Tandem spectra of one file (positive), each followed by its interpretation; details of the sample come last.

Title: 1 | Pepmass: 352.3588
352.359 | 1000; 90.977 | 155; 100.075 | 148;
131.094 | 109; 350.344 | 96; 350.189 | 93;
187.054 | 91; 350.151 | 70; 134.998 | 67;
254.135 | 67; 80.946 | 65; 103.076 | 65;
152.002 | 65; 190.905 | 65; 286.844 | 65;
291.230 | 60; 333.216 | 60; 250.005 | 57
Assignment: Best ion formula, uncertain: C23H46NO+. This scan alone may not settle the call. Observed at 8.4 min.

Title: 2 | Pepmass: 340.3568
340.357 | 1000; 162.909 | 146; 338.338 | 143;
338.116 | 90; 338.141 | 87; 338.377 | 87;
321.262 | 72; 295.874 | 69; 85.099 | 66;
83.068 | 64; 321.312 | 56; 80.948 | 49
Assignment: Best ion formula, uncertain: C22H46NO+. This scan alone may not settle the call. Observed at 8.5 min.

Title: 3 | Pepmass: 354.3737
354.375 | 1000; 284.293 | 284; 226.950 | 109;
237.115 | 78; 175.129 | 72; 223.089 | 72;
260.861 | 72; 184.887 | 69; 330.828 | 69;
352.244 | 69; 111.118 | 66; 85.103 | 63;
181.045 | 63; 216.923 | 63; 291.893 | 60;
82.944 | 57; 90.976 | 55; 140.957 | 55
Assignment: Best ion formula, uncertain: C23H48NO+. Observed at 8.6 min.

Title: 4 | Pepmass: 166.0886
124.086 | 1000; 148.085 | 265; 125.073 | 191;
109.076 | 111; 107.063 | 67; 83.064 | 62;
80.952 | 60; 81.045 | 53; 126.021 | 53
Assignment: Unknown. Observed at 8.7 min.

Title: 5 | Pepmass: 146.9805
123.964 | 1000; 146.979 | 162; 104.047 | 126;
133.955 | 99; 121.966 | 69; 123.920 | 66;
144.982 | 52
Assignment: Reads as inorganic or metal-containing ion. Observed at 8.3 min.

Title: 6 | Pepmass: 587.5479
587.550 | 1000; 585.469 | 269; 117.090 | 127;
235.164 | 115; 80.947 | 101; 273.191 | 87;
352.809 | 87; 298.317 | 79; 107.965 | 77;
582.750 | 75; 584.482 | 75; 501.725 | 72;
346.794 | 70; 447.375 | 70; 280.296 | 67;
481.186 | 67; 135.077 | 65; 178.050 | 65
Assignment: Best ion formula, uncertain: C36H72N2NaO2+. This ion alone may not settle the call. Observed at 8.7 min.

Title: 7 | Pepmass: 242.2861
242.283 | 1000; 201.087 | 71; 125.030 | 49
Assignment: Best ion formula, uncertain: C16H36N+. This scan alone may not settle the call. Observed at 7.9 min.

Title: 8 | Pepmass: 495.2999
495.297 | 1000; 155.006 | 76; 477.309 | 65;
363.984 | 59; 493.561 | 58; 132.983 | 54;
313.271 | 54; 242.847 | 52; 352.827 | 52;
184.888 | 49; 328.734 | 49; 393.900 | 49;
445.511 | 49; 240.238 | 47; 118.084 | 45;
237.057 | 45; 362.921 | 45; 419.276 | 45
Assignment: Composition C29H45NaO3P+; not identified further. This ion alone may not settle the call. Observed at 8.3 min.

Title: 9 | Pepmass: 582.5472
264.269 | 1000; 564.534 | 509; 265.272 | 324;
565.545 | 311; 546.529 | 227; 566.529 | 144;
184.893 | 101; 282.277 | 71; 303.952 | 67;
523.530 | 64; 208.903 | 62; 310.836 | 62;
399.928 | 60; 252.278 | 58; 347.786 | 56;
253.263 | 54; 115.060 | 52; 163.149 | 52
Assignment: Fragment formulas: 564.534 C36H70NO3+, 282.277 C18H36NO+, 264.269 C18H34N+. Probably Cer 36:1;O3, C36H71NO4, as [M+H]+. Observed at 8.7 min.

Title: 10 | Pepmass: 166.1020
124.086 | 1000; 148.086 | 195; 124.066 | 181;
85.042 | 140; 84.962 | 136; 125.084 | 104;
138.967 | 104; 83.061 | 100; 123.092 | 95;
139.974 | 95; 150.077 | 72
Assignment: No annotation. Observed at 8.0 min.

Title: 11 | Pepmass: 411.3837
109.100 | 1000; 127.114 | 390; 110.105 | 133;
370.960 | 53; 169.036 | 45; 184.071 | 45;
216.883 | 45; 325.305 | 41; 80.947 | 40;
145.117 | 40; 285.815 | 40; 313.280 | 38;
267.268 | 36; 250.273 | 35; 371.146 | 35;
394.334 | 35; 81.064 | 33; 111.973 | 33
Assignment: C26H51O3+; most likely C26H50O3 as [M+H]+. No structure assigned. This scan alone may not settle the call. Observed at 8.3 min.

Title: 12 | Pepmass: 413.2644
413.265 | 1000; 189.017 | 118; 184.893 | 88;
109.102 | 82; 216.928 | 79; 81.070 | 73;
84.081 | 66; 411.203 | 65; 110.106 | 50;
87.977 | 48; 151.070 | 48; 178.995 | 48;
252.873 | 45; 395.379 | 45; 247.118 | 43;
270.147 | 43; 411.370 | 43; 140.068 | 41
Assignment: Low-mass fragments fit 109.102 C8H13+, 84.081 C5H10N+, 81.070 C6H9+. Commonly read as 84.081 (lysine or pipecolate immonium), though other structures fit. Observed at 8.2 min.

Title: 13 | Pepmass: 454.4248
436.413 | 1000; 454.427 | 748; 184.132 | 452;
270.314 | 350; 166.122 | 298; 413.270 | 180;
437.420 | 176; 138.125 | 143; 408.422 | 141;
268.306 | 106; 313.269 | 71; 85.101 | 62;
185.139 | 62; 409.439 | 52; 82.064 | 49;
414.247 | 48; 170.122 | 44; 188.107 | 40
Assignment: Composition C28H56NO3+; not identified further. This scan alone may not settle the call. Observed at 8.2 min.

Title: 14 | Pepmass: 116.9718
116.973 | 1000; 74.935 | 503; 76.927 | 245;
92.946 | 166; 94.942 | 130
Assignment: Reads as inorganic or metal-containing ion. Observed at 8.5 min.

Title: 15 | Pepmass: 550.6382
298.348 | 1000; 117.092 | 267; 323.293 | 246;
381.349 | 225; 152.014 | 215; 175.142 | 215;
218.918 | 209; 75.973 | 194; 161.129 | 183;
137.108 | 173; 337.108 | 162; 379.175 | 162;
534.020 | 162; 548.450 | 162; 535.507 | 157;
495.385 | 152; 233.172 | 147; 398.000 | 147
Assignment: Low-mass fragments fit 137.108 C8H13N2+, 117.092 C6H13O2+. Observed at 8.7 min.

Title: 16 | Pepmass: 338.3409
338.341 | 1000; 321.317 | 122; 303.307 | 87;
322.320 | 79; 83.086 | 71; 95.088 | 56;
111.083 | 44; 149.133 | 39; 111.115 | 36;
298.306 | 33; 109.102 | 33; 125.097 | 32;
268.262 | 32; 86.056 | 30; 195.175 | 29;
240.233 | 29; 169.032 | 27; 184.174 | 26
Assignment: Fragment formulas: 321.317 C22H41O+, 83.086 C6H11+. Probably FA 22:1 amide, C22H43NO, as [M+H]+. Observed at 8.3 min.

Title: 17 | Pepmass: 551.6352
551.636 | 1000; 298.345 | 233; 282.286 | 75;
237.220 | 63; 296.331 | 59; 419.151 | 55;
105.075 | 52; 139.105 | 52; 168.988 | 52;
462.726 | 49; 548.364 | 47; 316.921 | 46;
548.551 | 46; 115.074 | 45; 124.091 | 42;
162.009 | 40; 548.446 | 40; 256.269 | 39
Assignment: No confident match or formula. Observed at 8.6 min.

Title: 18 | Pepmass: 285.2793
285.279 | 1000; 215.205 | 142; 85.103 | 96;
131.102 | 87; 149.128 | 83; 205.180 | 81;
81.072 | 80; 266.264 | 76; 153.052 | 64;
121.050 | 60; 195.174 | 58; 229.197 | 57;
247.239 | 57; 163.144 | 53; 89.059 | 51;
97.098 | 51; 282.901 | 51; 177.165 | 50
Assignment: Composition C18H37O2+; not identified further. Observed at 8.0 min.

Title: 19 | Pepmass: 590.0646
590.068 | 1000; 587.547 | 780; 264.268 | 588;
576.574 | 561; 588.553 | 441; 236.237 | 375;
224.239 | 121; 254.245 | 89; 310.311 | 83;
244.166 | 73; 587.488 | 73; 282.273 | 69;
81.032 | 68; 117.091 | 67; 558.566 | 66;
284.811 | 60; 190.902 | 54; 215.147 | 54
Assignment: Reads as inorganic or metal-containing ion. This scan alone may not settle the call. Observed at 8.8 min.

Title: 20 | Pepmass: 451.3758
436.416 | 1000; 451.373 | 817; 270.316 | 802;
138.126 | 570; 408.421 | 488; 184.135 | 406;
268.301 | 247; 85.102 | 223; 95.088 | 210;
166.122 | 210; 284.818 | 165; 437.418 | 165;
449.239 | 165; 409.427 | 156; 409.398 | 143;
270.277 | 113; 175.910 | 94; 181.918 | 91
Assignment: Composition C26H52NaO4+; not identified further. This ion alone may not settle the call. Some main peaks are unassigned, so the spectrum may be mixed. Observed at 8.3 min.

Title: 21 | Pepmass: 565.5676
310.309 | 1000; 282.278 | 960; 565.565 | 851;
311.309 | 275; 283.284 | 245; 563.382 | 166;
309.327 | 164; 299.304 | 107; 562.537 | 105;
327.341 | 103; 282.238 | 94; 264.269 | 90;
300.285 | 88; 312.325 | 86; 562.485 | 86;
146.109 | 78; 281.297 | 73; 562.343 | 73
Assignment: Tentatively N-[2-(hexadecanoylamino)ethyl]octadecanamide, CCCCCCCCCCCCCCCCCC(=O)NCCNC(=O)CCCCCCCCCCCCCCC or a related isomer (C36H72N2O2, [M+H]+). This scan alone may not settle the call. Observed at 8.8 min.
Ranked candidates for C36H72N2O2 [M+H]+: 0.69 N-[2-(hexadecanoylamino)ethyl]octadecanamide, CCCCCCCCCCCCCCCCCC(=O)NCCNC(=O)CCCCCCCCCCCCCCC; 0.31 other

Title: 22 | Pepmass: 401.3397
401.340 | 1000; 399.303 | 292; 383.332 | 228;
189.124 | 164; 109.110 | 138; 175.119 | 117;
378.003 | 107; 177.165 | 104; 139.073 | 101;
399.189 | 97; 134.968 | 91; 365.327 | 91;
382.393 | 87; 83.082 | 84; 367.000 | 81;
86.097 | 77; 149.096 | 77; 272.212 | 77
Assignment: Low-mass fragments fit 86.097 C5H12N+. Commonly read as 86.097 (leucine or isoleucine immonium), though other structures fit. Observed at 8.0 min.

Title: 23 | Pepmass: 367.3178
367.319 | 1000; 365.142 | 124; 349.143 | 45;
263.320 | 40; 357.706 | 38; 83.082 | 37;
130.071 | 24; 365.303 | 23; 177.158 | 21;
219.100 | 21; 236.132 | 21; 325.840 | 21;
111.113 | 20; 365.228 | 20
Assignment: Best ion formula, uncertain: C21H44NaO3+. This scan alone may not settle the call. Observed at 8.0 min.

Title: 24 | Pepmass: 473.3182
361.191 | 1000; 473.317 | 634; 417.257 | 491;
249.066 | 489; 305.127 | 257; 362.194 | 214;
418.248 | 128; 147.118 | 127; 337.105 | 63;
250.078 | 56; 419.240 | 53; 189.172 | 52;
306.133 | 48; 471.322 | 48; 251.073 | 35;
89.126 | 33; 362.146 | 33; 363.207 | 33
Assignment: C29H46O3P+; most likely C29H45O3P as [M+H]+. No structure assigned. Likely class: Benzene and substituted derivatives. Observed at 8.2 min.
Ranked candidates for C29H45O3P [M+H]+: 0.25 CC(C)(C)c1ccc(OP(C)(=O)Oc2ccc(C(C)(C)C)cc2C(C)(C)C)c(C(C)(C)C)c1; 0.14 bis(2,4-ditert-butylphenyl) methyl phosphite, COP(Oc1ccc(C(C)(C)C)cc1C(C)(C)C)Oc1ccc(C(C)(C)C)cc1C(C)(C)C; 0.11 Cc1cc(C(C)(C)C)c(OP(O)Oc2ccc(C(C)(C)C)cc2C(C)(C)C)c(C(C)(C)C)c1; 0.50 other

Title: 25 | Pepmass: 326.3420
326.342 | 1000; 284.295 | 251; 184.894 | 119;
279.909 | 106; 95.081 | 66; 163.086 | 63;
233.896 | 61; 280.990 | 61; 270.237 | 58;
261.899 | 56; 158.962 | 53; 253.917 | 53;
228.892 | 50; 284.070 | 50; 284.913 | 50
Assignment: Best ion formula, uncertain: C21H44NO+. Observed at 8.3 min.

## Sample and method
Sample origin: Homo sapiens
Mass spectrometer: impact
Preparation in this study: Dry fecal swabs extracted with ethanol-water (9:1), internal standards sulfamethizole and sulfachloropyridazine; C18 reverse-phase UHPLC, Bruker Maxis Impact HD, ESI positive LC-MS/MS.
Sample metadata: extract: ethanol-water (9:1); material: feces; method: C18 reverse phase, ESI positive, Maxis Impact HD; time: day 6; clinical group: healthy
Dataset: Malawi Legume Study
Keywords: Stool, metabolomics
Repository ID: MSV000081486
